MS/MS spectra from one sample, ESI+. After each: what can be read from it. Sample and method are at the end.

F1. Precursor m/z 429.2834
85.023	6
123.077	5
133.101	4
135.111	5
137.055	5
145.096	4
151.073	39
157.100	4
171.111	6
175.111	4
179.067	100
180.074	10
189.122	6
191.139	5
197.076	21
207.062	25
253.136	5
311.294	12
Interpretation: Best ion formula, uncertain: C23H41O7+. This scan alone may not settle the call. Some main peaks are unassigned, so the spectrum may be mixed. RT = 7.9 min

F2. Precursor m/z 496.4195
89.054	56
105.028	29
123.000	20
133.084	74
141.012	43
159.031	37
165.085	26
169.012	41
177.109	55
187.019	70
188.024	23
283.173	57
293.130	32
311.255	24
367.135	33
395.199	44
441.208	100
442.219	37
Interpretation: Best ion formula, uncertain: C26H58NO7+. Some main peaks are unassigned, so the spectrum may be mixed. RT = 8.0 min

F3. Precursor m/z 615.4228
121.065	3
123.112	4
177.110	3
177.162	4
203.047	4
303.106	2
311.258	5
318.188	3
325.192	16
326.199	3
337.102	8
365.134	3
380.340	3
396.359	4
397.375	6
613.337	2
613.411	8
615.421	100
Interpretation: Best ion formula, uncertain: C35H60NaO7+. This scan alone may not settle the call. RT = 8.0 min

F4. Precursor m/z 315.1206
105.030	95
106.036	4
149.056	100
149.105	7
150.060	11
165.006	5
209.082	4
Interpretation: The ion is C18H19O5+. This scan alone may not settle the call. Some main peaks are unassigned, so the spectrum may be mixed. RT = 8.1 min

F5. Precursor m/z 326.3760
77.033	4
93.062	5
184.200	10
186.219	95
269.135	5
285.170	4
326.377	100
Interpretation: Best ion formula, uncertain: C22H48N+. RT = 8.1 min

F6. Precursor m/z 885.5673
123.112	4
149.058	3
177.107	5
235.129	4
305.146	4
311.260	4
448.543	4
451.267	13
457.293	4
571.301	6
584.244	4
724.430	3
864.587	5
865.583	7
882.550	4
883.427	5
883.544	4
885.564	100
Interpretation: No formula scored well. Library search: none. RT = 8.1 min

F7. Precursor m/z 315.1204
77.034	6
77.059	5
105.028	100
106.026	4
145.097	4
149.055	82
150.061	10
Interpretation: The ion is C18H19O5+. This scan alone may not settle the call. Some main peaks are unassigned, so the spectrum may be mixed. RT = 8.2 min

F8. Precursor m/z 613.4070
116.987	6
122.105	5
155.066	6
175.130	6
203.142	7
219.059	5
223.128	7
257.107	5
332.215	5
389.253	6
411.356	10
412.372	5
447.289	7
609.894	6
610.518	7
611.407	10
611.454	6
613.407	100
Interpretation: Best ion formula, uncertain: C35H58NaO7+. This scan alone may not settle the call. RT = 8.2 min

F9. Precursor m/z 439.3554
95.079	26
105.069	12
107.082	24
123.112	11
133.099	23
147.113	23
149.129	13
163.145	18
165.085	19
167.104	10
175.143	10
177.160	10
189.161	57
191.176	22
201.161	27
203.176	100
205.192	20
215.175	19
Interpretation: The ion is C30H47O2+. Some main peaks are unassigned, so the spectrum may be mixed. RT = 8.3 min

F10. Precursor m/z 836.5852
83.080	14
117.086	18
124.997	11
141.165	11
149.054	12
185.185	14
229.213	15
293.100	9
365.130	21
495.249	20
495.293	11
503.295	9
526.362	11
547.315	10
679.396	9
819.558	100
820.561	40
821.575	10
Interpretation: Losses from the precursor: NH3 to 819.558. No formula scored well. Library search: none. RT = 8.3 min

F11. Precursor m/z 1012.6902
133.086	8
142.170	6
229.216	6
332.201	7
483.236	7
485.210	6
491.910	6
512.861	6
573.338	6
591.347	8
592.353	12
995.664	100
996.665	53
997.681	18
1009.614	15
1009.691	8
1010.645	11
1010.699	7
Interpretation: Losses from the precursor: NH3 to 995.664. Fragments with one fitting formula: 133.086 C6H13O3+. No formula scored well. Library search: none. RT = 8.3 min

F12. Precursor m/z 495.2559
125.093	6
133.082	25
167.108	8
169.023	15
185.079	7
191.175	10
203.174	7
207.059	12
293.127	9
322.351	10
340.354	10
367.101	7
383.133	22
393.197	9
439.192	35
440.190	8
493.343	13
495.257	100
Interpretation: Losses from the precursor: C4H8 to 439.192. Best ion formula, uncertain: C24H40NaO9+. This ion alone may not settle the call. RT = 8.3 min

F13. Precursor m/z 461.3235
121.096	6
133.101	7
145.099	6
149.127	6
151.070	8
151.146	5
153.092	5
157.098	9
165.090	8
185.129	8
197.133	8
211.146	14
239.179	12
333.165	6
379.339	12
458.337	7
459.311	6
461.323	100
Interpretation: Best ion formula, uncertain: C28H45O5+. This scan alone may not settle the call. RT = 8.3 min

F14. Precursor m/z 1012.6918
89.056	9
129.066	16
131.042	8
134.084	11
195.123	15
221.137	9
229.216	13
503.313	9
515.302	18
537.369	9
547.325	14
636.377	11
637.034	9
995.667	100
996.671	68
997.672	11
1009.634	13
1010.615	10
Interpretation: Losses from the precursor: NH3 to 995.667. Fragments with one fitting formula: 129.066 C5H9N2O2+. No formula scored well. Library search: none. RT = 8.3 min

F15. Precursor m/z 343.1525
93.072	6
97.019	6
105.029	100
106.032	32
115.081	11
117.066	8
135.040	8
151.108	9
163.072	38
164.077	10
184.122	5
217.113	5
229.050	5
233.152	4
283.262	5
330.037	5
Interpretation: The ion is C20H23O5+. Some main peaks are unassigned, so the spectrum may be mixed. RT = 8.4 min

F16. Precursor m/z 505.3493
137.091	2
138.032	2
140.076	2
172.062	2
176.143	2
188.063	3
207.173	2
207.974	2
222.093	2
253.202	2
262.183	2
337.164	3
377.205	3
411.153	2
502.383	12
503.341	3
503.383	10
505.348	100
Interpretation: Best ion formula, uncertain: C30H49O6+. This scan alone may not settle the call. RT = 8.4 min

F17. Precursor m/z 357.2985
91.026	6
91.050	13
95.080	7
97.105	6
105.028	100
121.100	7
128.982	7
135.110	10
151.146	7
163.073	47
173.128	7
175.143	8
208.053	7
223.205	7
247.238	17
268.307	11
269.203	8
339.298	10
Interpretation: Best ion formula, uncertain: C21H41O4+. This scan alone may not settle the call. Some main peaks are unassigned, so the spectrum may be mixed. RT = 8.4 min

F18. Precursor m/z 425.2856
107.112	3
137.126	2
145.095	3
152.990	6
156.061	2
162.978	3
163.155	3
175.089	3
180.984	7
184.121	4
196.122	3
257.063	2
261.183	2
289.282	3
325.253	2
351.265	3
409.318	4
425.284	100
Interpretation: Best ion formula, uncertain: C22H42NaO6+. This scan alone may not settle the call. RT = 8.5 min

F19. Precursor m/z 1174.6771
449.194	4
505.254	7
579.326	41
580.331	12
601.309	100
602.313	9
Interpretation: Best ion formula, uncertain: C56H106NO20P2+. This ion alone may not settle the call. Some main peaks are unassigned, so the spectrum may be mixed. RT = 8.5 min

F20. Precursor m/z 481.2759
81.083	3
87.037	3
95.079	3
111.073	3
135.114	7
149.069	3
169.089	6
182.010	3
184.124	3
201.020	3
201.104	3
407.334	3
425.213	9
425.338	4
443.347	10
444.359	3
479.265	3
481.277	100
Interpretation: Losses from the precursor: C4H8 to 425.213. The ion is C24H42NaO8+. This ion alone may not settle the call. RT = 8.5 min

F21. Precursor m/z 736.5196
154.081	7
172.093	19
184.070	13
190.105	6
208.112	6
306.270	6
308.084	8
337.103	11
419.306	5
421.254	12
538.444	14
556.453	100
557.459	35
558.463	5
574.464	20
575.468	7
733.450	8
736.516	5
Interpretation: C38H74NO12+; most likely C38H73NO12 as [M+H]+. No structure assigned. RT = 8.6 min.
Structure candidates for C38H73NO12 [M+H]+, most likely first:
CCCCCCCCCCCCCCCCCCCCCCC(O)C(=O)NC(COC1OC(CO)C(O)C(O)C1O)C(O)C(O)CCCC(=O)O (in silico): 0.13
other: 0.87

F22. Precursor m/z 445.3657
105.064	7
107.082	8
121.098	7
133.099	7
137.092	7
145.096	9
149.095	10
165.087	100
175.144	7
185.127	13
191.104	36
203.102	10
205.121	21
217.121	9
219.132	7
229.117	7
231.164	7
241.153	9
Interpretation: Best ion formula, uncertain: C29H49O3+. Some main peaks are unassigned, so the spectrum may be mixed. RT = 8.6 min

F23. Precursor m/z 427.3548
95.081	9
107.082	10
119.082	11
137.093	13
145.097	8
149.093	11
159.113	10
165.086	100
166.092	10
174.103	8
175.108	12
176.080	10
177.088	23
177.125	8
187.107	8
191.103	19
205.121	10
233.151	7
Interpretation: Best ion formula, uncertain: C29H47O2+. This ion alone may not settle the call. Some main peaks are unassigned, so the spectrum may be mixed. RT = 8.6 min

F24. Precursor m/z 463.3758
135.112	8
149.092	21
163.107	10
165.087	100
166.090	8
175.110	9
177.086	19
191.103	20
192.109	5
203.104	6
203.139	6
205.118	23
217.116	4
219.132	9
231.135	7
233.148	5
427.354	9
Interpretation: Best ion formula, uncertain: C29H51O4+. This ion alone may not settle the call. Some main peaks are unassigned, so the spectrum may be mixed. RT = 8.6 min

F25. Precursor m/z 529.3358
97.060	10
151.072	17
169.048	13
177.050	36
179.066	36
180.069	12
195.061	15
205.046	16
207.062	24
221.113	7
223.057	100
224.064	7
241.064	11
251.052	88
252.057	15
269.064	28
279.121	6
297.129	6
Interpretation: Best ion formula, uncertain: C28H49O9+. This ion alone may not settle the call. Some main peaks are unassigned, so the spectrum may be mixed. RT = 8.7 min

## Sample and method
Species: Homo sapiens
Acquired on: maXis
Study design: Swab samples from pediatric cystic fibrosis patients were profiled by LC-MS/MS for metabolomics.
Method: maXis LC-MS/MS
Clinical group: pediatric cystic fibrosis
Data set: Pediatric CF samples
MassIVE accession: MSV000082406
